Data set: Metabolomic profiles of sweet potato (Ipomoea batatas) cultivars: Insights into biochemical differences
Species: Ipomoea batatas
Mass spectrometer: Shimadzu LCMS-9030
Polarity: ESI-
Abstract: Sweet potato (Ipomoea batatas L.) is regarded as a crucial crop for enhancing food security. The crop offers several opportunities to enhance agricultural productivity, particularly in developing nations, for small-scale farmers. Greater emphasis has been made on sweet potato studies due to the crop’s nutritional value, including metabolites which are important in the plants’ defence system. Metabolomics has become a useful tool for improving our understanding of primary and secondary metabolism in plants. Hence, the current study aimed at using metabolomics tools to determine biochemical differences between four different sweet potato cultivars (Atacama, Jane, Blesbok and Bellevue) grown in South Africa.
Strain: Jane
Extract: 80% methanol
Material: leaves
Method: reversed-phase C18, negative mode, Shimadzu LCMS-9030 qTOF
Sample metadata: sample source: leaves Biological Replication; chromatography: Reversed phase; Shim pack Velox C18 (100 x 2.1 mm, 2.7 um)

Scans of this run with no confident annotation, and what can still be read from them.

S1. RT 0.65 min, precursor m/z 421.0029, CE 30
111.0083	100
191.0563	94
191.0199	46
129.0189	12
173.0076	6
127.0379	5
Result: Formula candidates: C15H13BrF3N2O4-, score 0.86. Under C15H13BrF3N2O4-: assigned ions: 129.0189 C5H5O4-, 127.0379 C4H6F3O-, 111.0083 C5H3O3-. The spectrum may be mixed.

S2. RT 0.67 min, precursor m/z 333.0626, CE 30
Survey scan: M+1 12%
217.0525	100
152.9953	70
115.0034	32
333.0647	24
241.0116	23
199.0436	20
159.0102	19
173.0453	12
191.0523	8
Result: Ion formula probably C16H13O8-. A better scan would help confirm this.

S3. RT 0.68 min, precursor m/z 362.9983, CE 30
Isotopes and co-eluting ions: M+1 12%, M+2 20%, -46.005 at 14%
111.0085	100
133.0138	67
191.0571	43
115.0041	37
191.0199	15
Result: Formula candidates: C8H12O14P-, score 0.47; C9H8N4O10P-, score 0.27. Small ions: 115.0041 C4H3O4-, 111.0085 C5H3O3-.

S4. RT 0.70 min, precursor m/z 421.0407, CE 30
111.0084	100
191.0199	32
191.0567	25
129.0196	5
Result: Formula candidates: C18H13O12-, score 0.52; C11H18O15P-, score 0.36; C22H13O7S-, score 0.12. If right, neutral C18H14O12, [M-H]-. Under C18H13O12-: peaks explained: 191.0199 C6H7O7-, 129.0196 C5H5O4-, 111.0084 C5H3O3-. The spectrum may be mixed.

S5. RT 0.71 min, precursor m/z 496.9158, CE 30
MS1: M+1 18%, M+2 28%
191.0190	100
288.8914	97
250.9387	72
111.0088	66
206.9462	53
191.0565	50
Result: Likely inorganic or metal-containing ion. A better scan would help confirm this. (p = 0.78)

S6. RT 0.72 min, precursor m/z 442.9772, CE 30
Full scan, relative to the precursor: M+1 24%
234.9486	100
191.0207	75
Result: Likely inorganic or metal-containing ion. A better scan would help confirm this. (p = 0.78)

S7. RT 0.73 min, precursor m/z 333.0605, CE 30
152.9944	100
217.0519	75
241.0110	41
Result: Ion formula probably C9H18O11P-. A better scan would help confirm this.

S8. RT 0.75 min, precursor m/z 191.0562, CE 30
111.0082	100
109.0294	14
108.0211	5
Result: [M-H]- of C7H12O6; best candidate, uncertain: Quinic acid, O=C(O)C1(O)CC(O)C(O)C(O)C1. (p = 0.56) The spectrum may be mixed.
Chance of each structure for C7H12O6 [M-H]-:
- Quinic acid, O=C(O)C1(O)CC(O)C(O)C(O)C1 (0.56)
- something else (0.44)
Peak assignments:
- 109.0294 = C6H5O2- loss of CH6O4
- 111.0082 = C5H3O3- loss of C2H8O3

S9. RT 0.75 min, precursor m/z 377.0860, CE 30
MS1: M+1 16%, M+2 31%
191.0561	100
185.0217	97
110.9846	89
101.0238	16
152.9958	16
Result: Ion formula probably C11H22O12P-. A better scan would help confirm this. (p = 0.70).
Peak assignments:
- 101.0238 = C4H5O3-
- 110.9846 = CH4O4P-
- 152.9958 = C3H6O5P-
- 185.0217 = C4H10O6P-
- 191.0561 = C7H11O6-

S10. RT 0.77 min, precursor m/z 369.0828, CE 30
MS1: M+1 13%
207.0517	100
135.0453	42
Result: C16H17O10-; most likely C16H18O10 as [M-H]-. No structure assigned. (p = 0.83).
Chance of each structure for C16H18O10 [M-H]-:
- O=C(C=Cc1ccc(O)c(O)c1)OC1CC(O)(C(=O)O)C(O)C(O)C1O (0.21)
- O=C(C=Cc1ccc(O)c(O)c1)OC1C(O)C(O)CC(O)(C(=O)O)C1O (in silico) (0.09)
- something else (0.70)
Peak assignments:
- 135.0453 = C8H7O2-
- 207.0517 = C7H11O7-

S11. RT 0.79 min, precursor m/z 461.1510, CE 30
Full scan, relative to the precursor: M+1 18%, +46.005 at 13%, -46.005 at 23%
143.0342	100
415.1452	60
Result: Ion formula probably C16H29O15-. A better scan would help confirm this. (p = 0.83).
Peak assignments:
- 143.0342 = C6H7O4-
- 415.1452 = C15H27O13- loss of CH2O2

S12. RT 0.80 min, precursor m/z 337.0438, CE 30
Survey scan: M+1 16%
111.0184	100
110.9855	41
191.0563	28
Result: Ion formula C10H14N2O9P-; adduct and structure open. A better scan would help confirm this.

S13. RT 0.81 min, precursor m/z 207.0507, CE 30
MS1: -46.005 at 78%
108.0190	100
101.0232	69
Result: Ion formula probably C7H11O7-. A better scan would help confirm this. Much of the strong signal is not assigned to this ion.

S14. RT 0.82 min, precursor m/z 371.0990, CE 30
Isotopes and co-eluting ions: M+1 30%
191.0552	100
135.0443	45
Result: C16H19O10-; most likely C16H20O10 as [M-H]-. No structure assigned. Likely class: Organooxygen compounds. (p = 0.94).
Chance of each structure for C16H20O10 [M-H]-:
- O=C(CC(O)c1ccc(O)c(O)c1)OC1CC(O)(C(=O)O)CC(O)C1O (0.25)
- O=C(O)C(Cc1ccc(O)c(O)c1)OC1CC(O)(C(=O)O)CC(O)C1O (0.03)
- something else (0.72)
Peak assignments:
- 135.0443 = C8H7O2-
- 191.0552 = C7H11O6-

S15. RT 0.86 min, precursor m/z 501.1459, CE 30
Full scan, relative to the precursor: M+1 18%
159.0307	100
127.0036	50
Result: Ion formula probably C18H29O16-. A better scan would help confirm this.
